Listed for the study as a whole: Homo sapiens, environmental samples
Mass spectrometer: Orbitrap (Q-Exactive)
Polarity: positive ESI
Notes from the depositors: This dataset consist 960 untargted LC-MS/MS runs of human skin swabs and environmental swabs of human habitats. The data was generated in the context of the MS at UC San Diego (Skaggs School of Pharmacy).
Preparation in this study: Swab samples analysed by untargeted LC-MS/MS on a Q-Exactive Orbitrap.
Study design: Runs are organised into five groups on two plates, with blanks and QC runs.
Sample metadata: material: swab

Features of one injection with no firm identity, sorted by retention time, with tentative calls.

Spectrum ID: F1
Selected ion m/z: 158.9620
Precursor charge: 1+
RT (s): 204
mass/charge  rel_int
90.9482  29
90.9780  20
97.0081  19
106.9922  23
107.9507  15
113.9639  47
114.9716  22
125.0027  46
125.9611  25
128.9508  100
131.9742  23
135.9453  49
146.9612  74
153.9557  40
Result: Likely inorganic or metal-containing ion.

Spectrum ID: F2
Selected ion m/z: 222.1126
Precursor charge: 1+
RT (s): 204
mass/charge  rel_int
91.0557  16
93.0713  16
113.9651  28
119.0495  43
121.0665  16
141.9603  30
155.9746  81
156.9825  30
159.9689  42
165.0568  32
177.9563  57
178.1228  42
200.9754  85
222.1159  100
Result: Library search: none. Formula: undetermined. Mass differences fit CO2 to 178.1228, C5H7NO3 to 93.0713.

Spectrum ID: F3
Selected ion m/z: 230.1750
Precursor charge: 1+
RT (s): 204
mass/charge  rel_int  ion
81.0709  7  C6H9+
83.0868  5
93.0707  7  C7H9+
109.1022  5  C8H13+
149.1344  19
166.1590  26  C11H20N+ loss of CH2O2 + H2O
167.1448  11
174.1297  7
184.1720  8
189.1144  5
194.1560  5
195.1404  8
212.1643  100  C12H22NO2+ loss of H2O
213.1709  11
Result: Composition C12H24NO3+; not identified further. This scan alone may not settle the call.

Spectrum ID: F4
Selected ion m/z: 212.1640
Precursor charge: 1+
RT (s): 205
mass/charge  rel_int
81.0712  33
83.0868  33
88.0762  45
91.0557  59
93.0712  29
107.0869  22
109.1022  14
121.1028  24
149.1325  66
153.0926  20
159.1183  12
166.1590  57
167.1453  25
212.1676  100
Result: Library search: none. Formula: undetermined. Mass differences fit CH2O2 to 166.1590. Fragments with one fitting formula: 166.1590 C11H20N+, 149.1325 C11H17+, 88.0762 C4H10NO+.

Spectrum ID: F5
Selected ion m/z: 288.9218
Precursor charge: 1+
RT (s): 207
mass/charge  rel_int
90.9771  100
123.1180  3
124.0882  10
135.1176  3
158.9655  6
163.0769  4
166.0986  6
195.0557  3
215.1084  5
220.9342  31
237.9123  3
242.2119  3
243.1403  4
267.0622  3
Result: Likely inorganic or metal-containing ion.

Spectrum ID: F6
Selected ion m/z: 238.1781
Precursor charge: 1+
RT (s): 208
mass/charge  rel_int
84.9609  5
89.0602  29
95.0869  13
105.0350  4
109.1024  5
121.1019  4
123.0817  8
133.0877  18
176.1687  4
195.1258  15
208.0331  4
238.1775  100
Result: Composition C12H25NNaO2+; not identified further. Another ion of the same compound would help confirm this.

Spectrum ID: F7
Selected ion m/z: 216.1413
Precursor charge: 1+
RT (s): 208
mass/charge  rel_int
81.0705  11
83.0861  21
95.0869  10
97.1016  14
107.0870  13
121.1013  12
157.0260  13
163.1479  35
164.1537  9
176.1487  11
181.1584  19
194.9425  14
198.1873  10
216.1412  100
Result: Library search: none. Formula: undetermined. Fragments with one fitting formula: 97.1016 C7H13+, 83.0861 C6H11+, 81.0705 C6H9+.

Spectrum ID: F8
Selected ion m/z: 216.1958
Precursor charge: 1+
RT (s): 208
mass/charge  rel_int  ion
81.0711  19  C6H9+
83.0860  49  C6H11+
92.0539  23
97.1016  33  C7H13+
107.0857  32  C8H11+
111.0818  18
121.1026  21
125.0972  20
157.0262  38
163.1481  100  C12H19+ loss of 2 H2O + NH3
176.1461  26
181.1584  47  C12H21O+ loss of H2O + NH3
194.9425  38
198.1882  30
Result: C12H26NO2+; most likely C12H22O2 as [M+NH4]+. No structure assigned. This scan alone may not settle the call.

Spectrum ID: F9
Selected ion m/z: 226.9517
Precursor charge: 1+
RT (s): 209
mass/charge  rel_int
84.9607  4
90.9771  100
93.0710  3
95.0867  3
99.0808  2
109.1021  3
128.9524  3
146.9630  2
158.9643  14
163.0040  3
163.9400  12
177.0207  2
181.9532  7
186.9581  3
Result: Likely inorganic or metal-containing ion.

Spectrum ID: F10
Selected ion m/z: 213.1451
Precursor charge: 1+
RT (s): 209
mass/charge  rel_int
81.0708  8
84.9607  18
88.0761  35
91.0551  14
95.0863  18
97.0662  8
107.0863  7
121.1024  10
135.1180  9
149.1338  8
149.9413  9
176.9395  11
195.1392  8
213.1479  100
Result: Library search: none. Formula: undetermined.

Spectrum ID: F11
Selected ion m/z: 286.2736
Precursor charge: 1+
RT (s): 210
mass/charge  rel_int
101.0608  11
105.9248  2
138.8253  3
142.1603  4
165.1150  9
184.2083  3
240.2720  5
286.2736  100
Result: Best ion formula, uncertain: C17H36NO2+. This scan alone may not settle the call.

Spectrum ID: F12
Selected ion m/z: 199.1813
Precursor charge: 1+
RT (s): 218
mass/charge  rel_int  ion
79.0548  25  C6H7+
81.0704  28  C6H9+
83.0860  25  C6H11+
93.0703  46  C7H9+
95.0859  30  C7H11+
97.0651  47  C6H9O+
100.0760  29  C5H10NO+ loss of C6H13N
107.0857  49  C8H11+ loss of C3H12N2O
128.9507  70
135.1167  100  C10H15+ loss of CH8N2O
146.9611  45
153.1274  23  C10H17O+ loss of CH6N2
158.9614  29
199.1801  36  C11H23N2O+ precursor
Result: Best ion formula, uncertain: C11H23N2O+. This spectrum alone may not be enough to confirm it.

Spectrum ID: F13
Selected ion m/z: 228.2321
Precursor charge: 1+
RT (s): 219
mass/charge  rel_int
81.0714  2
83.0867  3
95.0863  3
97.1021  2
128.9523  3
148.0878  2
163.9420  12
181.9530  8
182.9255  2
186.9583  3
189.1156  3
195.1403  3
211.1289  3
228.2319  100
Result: Composition C14H30NO+; not identified further. This scan alone may not settle the call.

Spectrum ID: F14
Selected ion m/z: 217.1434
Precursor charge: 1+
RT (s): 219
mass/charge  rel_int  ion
80.9491  8
83.0865  9  C6H11+
93.0710  14  C7H9+
95.0864  9  C7H11+
97.0660  24  C6H9O+
107.0869  19
111.1178  9  C8H15+
135.1168  85  C10H15+ loss of CH6O4
136.1219  16
153.1274  62  C10H17O+ loss of CH2O2 + H2O
172.9543  21
194.9448  25
203.1454  14
217.1430  100  C11H21O4+ precursor
Result: Likely Undecanedioic acid, O=C(O)CCCCCCCCCC(=O)O (C11H20O4, [M+H]+). Class: Fatty Acyls.
Chance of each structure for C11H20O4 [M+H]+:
Undecanedioic acid, O=C(O)CCCCCCCCCC(=O)O 86%
other 14%

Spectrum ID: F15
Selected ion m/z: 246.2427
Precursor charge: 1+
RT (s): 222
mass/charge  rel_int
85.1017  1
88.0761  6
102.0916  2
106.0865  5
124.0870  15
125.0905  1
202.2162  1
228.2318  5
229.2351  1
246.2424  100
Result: Composition C14H32NO2+; not identified further.

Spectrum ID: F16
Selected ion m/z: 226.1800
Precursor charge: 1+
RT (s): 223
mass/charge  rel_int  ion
81.0705  26  C6H9+
83.0860  23  C6H11+
90.9771  82
93.0703  11  C7H9+
95.0860  20  C7H11+
97.1015  16  C7H13+
107.0858  19  C8H11+
121.1012  14  C9H13+
158.9638  11
163.1479  25  C12H19+ loss of CH5NO2
180.1746  54  C12H22N+ loss of CH2O2
181.1591  11  C12H21O+ loss of CH3NO
198.1880  11
226.1799  100  C13H24NO2+ precursor
Result: Best ion formula, uncertain: C13H24NO2+.

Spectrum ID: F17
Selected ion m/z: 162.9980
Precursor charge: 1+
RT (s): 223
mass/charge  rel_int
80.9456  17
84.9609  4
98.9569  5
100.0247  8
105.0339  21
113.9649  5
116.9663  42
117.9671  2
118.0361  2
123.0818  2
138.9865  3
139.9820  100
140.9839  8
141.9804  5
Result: Likely inorganic or metal-containing ion.

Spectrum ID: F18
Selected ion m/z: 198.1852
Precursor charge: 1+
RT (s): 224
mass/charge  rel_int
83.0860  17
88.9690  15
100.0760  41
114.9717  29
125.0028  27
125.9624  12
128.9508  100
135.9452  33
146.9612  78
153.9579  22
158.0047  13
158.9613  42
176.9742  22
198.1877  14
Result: Composition C12H24NO+; not identified further. This scan alone may not settle the call. Much of the strong signal is not assigned to this ion.

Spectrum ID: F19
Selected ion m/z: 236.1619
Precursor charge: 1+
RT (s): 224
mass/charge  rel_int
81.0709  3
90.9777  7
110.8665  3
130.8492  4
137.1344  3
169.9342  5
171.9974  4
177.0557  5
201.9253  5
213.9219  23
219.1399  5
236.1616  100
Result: Likely inorganic or metal-containing ion. This scan alone may not settle the call.

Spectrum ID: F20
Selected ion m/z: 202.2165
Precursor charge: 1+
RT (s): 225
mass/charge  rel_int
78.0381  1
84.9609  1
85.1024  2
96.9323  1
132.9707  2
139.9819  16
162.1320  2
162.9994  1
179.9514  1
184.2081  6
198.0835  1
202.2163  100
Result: Composition C12H28NO+; not identified further. This scan alone may not settle the call.

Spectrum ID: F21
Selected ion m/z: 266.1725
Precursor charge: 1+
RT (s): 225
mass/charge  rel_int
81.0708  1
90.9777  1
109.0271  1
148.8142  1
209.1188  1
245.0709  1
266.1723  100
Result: Composition C13H25NNaO3+; not identified further. Another ion of the same compound would help confirm this.

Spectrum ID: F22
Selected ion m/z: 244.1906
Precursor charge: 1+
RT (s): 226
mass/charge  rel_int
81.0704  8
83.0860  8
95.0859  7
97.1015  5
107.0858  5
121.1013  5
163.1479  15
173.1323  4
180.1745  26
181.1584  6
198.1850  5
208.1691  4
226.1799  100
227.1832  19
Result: C13H26NO3+; most likely C13H25NO3 as [M+H]+. No structure assigned.

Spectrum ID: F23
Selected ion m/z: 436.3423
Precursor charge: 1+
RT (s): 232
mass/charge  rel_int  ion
140.0691  5
149.0232  100  C8H5O3+
150.0290  17
167.0359  17
231.0556  4
270.0248  3
429.6573  3
Result: Best ion formula, uncertain: C26H46NO4+. This scan alone may not settle the call.
Chance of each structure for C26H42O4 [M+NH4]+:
Dinonyl phthalate, CCCCCCCCCOC(=O)c1ccccc1C(=O)OCCCCCCCCC 15%
2-octadecoxycarbonylbenzoic acid, CCCCCCCCCCCCCCCCCCOC(=O)c1ccccc1C(=O)O 6%
Octyl decyl phthalate, CCCCCCCCCCOC(=O)c1ccccc1C(=O)OCCCCCCCC 4%
2-(16-methylheptadecan-7-yloxycarbonyl)benzoic acid, CCCCCCC(CCCCCCCCC(C)C)OC(=O)c1ccccc1C(=O)O 3%
other 72%

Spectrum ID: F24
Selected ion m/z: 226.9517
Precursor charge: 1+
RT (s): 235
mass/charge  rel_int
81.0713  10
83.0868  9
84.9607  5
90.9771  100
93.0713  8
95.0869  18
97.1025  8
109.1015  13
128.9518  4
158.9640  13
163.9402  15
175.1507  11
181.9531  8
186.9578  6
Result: Probably not a sample metabolite as such: salt cluster ion, C3HO4F3Na3+. This scan alone may not settle the call.

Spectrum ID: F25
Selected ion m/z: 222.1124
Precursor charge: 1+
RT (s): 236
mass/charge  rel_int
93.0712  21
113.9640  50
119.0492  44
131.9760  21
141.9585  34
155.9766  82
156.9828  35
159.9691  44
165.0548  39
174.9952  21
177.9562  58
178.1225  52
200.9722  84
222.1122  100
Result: Composition C12H16NO3+; not identified further. Much of the strong signal is not assigned to this ion.

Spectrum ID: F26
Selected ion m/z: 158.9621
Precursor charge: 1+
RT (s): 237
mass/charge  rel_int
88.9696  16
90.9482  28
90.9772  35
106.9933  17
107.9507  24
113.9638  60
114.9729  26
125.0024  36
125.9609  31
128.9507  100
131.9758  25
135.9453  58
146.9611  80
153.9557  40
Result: Likely inorganic or metal-containing ion.

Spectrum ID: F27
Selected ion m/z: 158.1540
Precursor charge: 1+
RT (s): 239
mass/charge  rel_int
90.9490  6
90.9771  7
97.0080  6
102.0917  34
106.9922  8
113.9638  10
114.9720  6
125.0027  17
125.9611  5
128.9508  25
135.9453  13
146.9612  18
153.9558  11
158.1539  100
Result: Best ion formula, uncertain: C9H20NO+.

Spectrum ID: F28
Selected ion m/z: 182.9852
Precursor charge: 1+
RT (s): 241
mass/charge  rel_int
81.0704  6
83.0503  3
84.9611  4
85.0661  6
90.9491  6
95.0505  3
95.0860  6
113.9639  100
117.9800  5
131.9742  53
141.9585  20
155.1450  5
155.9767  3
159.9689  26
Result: Likely inorganic or metal-containing ion.

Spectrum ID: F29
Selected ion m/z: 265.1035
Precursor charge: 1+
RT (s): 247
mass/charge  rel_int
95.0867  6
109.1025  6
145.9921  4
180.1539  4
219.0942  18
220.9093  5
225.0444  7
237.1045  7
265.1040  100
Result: Best ion formula, uncertain: C12H18NaO5+. This scan alone may not settle the call.
